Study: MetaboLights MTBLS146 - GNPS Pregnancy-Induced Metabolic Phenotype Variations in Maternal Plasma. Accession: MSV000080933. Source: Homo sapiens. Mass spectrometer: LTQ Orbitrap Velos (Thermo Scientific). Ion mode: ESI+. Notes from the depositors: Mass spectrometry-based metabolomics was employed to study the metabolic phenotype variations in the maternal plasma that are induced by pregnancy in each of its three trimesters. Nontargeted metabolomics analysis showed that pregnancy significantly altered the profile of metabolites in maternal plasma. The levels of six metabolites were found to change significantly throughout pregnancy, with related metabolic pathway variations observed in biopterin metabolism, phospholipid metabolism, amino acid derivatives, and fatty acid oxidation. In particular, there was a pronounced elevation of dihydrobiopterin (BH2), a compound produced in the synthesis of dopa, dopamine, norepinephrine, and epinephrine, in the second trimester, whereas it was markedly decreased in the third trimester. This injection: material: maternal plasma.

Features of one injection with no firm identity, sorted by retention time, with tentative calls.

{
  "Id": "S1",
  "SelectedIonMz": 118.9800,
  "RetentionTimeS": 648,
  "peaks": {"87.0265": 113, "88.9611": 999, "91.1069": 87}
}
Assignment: Likely inorganic or metal-containing ion. This scan alone may not settle the call.

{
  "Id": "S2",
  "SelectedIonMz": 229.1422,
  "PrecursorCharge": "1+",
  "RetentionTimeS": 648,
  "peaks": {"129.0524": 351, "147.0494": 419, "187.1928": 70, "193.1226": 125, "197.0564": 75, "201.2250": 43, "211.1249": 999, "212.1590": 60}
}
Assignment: Best ion formula, uncertain: C12H21O4+. This scan alone may not settle the call. Much of the strong signal is not assigned to this ion.

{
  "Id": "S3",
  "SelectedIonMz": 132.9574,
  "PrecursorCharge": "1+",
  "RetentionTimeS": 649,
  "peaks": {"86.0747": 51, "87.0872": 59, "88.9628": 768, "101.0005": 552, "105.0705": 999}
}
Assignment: Likely inorganic or metal-containing ion. This scan alone may not settle the call.

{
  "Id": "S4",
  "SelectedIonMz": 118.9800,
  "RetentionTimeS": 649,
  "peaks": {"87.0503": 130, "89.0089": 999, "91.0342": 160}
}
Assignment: Likely inorganic or metal-containing ion. This scan alone may not settle the call.

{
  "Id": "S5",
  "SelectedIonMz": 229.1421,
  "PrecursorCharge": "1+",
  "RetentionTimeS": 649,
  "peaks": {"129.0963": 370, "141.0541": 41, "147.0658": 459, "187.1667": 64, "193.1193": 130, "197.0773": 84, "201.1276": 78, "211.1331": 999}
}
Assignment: Best ion formula, uncertain: C12H21O4+. This scan alone may not settle the call.
Peak formulas, by exact mass: m/z 211.1331 C12H19O3+ (loss of H2O) | m/z 147.0658 C6H11O4+ (loss of C6H10) | m/z 141.0541 C7H9O3+ (loss of C5H12O)

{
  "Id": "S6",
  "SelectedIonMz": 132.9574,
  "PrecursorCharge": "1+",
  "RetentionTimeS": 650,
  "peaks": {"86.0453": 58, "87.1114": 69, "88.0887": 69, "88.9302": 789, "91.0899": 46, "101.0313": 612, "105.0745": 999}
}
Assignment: Likely inorganic or metal-containing ion. This scan alone may not settle the call.

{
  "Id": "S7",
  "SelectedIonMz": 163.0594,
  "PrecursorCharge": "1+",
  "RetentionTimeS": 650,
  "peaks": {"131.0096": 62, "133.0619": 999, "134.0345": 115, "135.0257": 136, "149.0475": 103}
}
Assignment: Best ion formula, uncertain: C6H11O5+. This scan alone may not settle the call. Much of the strong signal is not assigned to this ion.

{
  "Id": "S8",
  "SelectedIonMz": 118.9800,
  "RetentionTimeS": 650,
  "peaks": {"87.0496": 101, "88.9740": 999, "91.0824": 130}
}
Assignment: Likely inorganic or metal-containing ion. This scan alone may not settle the call.

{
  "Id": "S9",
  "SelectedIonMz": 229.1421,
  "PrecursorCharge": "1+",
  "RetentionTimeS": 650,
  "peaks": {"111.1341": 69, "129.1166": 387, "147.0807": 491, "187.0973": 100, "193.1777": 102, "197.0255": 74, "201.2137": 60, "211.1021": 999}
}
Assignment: Best ion formula, uncertain: C12H21O4+. This scan alone may not settle the call. Much of the strong signal is not assigned to this ion.

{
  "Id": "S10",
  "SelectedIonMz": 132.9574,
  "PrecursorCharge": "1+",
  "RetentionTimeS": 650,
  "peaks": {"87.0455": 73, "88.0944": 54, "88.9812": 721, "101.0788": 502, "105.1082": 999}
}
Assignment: Likely inorganic or metal-containing ion. This scan alone may not settle the call.

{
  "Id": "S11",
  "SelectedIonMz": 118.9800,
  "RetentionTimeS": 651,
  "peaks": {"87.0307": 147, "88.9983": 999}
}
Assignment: Likely inorganic or metal-containing ion. This scan alone may not settle the call.

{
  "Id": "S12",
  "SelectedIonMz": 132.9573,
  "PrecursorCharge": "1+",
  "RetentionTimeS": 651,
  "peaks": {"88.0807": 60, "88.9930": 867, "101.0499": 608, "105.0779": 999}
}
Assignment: Likely inorganic or metal-containing ion. This scan alone may not settle the call.

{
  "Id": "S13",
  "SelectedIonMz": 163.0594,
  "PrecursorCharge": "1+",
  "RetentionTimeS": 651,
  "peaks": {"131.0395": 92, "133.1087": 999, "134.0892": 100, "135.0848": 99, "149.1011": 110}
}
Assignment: Best ion formula, uncertain: C6H11O5+. This scan alone may not settle the call. Much of the strong signal is not assigned to this ion.

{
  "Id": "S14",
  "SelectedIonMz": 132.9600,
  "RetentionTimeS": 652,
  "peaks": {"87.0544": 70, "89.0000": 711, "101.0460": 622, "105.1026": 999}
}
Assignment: Likely inorganic or metal-containing ion. This scan alone may not settle the call.

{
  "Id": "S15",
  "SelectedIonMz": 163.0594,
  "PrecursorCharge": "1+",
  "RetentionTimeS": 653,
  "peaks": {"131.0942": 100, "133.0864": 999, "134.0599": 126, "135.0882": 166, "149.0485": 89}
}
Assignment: Best ion formula, uncertain: C6H11O5+. This scan alone may not settle the call. Much of the strong signal is not assigned to this ion.

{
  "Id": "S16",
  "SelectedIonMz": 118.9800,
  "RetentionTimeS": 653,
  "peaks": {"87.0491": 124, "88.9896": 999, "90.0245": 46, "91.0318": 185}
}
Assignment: Likely inorganic or metal-containing ion. This scan alone may not settle the call.

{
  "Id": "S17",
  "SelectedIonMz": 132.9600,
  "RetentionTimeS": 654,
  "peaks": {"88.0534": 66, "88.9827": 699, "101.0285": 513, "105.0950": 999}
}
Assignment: Likely inorganic or metal-containing ion. This scan alone may not settle the call.

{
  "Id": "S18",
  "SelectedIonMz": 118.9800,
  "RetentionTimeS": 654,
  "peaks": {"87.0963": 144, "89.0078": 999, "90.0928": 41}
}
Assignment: Likely inorganic or metal-containing ion. This scan alone may not settle the call.

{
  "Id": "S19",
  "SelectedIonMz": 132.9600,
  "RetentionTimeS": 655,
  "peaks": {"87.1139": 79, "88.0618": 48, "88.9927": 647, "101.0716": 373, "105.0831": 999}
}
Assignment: Likely inorganic or metal-containing ion. This scan alone may not settle the call.

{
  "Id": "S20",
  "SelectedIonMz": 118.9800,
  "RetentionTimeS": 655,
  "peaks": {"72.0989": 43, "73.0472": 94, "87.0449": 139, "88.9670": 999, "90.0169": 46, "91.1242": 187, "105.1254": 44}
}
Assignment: Likely inorganic or metal-containing ion.

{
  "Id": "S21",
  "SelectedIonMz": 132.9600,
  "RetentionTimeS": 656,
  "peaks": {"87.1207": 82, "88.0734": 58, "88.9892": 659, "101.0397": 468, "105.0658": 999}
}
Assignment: Likely inorganic or metal-containing ion. This scan alone may not settle the call.

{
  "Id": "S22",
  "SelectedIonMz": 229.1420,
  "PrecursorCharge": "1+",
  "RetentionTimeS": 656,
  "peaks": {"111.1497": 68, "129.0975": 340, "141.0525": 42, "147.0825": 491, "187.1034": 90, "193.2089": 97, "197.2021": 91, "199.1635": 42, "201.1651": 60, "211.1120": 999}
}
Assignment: Best ion formula, uncertain: C12H21O4+. This scan alone may not settle the call. Much of the strong signal is not assigned to this ion.

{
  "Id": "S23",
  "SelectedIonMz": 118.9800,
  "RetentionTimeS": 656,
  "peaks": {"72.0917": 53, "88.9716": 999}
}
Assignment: Likely inorganic or metal-containing ion. This scan alone may not settle the call.

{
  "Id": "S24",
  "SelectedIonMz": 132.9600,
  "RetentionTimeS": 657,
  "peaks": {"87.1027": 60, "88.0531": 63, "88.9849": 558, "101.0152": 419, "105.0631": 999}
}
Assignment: Likely inorganic or metal-containing ion. This scan alone may not settle the call.

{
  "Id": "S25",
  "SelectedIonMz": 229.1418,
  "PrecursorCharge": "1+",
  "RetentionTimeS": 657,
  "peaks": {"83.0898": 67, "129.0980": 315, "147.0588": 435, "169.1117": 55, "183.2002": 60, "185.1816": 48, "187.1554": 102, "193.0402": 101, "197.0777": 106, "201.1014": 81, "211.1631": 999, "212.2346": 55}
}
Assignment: Best ion formula, uncertain: C12H21O4+. This scan alone may not settle the call. Much of the strong signal is not assigned to this ion.
